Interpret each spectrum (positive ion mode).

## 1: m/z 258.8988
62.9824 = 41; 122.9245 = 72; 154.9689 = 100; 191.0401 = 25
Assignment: Likely inorganic or metal-containing ion. RT 0.3 min.

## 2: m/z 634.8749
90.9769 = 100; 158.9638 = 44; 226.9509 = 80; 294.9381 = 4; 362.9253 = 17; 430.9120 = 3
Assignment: Likely inorganic or metal-containing ion. RT 0.3 min.

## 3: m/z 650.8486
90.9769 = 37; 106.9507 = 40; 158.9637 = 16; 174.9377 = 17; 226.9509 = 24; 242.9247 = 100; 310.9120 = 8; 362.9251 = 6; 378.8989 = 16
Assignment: Likely inorganic or metal-containing ion. RT 0.3 min.

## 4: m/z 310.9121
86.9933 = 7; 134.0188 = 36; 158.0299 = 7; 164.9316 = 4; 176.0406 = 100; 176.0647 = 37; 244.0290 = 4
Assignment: Likely inorganic or metal-containing ion. A better scan would help confirm this. RT 0.3 min.

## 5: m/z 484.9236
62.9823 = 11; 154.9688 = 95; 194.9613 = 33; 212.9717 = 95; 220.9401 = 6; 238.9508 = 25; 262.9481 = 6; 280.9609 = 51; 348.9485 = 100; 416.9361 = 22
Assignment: Likely inorganic or metal-containing ion. RT 0.3 min.

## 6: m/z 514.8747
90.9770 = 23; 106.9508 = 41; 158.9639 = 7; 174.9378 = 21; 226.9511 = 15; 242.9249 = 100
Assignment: Likely inorganic or metal-containing ion. RT 0.3 min.

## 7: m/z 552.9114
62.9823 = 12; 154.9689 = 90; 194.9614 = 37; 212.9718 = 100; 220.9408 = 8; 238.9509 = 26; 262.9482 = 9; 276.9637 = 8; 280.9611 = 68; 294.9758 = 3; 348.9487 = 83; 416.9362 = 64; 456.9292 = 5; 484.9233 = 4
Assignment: Likely inorganic or metal-containing ion. RT 0.3 min.

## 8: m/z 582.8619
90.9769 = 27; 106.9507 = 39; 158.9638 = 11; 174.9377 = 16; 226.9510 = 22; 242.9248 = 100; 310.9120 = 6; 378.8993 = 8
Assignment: Likely inorganic or metal-containing ion. RT 0.3 min.

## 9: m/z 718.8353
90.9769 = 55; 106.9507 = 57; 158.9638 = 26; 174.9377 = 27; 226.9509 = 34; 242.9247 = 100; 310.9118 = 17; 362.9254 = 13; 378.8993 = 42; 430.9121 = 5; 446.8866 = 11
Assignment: Likely salt cluster ion: C10H10O20Na10K+. RT 0.3 min.

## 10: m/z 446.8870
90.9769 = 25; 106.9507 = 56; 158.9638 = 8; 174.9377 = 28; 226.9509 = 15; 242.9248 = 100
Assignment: Likely inorganic or metal-containing ion. RT 0.3 min.

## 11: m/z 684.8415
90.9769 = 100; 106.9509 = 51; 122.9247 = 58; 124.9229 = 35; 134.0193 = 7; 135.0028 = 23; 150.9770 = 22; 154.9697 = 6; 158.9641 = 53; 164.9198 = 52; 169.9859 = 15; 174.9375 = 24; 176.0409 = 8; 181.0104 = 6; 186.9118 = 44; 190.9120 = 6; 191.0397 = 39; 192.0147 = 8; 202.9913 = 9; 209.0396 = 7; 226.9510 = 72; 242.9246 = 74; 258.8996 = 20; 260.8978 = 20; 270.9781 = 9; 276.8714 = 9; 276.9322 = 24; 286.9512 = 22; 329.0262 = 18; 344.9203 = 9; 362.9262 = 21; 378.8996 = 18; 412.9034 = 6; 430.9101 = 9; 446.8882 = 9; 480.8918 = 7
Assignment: Likely inorganic or metal-containing ion. RT 0.4 min.

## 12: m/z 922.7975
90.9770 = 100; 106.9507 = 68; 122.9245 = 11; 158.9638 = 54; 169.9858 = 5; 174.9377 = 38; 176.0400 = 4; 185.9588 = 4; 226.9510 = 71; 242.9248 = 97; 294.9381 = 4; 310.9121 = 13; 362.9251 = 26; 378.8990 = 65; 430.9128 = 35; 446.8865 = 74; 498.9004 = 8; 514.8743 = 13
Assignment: Likely salt cluster ion: C13H9O22F6Na11K+. RT 0.4 min.

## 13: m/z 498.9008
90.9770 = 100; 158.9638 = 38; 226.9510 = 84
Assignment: Likely salt cluster ion: C7H3O10F6Na6+. RT 0.4 min.

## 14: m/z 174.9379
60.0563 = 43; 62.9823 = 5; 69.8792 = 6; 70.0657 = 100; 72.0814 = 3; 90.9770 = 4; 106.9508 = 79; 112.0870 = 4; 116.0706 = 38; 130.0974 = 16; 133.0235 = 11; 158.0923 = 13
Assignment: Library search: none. Formula: undetermined. RT 0.4 min.

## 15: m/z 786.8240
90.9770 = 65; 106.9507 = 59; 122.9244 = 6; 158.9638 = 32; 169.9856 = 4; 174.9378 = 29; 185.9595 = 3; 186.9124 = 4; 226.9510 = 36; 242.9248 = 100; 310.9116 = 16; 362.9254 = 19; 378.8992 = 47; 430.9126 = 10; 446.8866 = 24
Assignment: Likely salt cluster ion: C11H7O18F6Na9K+. RT 0.4 min.

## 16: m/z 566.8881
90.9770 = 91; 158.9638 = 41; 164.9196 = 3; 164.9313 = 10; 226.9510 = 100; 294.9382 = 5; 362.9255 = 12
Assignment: Likely inorganic or metal-containing ion. RT 0.4 min.

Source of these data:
Acquired on: q-exactive plus
Sample: run type: pooled QC
Study: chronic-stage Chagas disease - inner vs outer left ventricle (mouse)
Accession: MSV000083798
